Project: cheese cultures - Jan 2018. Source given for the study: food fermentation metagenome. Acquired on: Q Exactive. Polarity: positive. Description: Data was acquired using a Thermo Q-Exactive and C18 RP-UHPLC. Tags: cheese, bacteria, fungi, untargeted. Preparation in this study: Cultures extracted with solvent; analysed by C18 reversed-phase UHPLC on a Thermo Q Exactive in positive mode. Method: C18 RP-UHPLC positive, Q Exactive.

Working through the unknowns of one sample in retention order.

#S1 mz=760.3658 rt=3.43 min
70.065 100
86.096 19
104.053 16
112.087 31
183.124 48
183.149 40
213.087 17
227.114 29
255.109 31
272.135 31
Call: By mass alone: 112.087 C5H10N3+, 86.096 C5H12N+, 70.065 C4H8N+. Often a marker: 86.096 (leucine or isoleucine immonium), 70.065 (proline immonium); isomers are possible.

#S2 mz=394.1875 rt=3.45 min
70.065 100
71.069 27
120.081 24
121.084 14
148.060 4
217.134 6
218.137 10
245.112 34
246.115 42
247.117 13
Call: By mass alone: 120.081 C8H10N+, 70.065 C4H8N+. Often a marker: 120.081 (phenylalanine immonium), 70.065 (proline immonium); isomers are possible.

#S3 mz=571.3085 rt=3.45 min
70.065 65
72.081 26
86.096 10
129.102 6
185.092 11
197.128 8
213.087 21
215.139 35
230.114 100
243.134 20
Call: Formula candidates: C25H43N6O9+, score 0.52. The first would be C25H42N6O9 as [M+H]+. Assuming C25H43N6O9+: assigned ions: 243.134 C11H19N2O4+, 230.114 C9H16N3O4+, 215.139 C10H19N2O3+, 213.087 C9H13N2O4+, 197.128 C10H17N2O2+, 185.092 C8H13N2O3+, 129.102 C6H13N2O+, 86.096 C5H12N+, 72.081 C4H10N+, 70.065 C4H8N+.
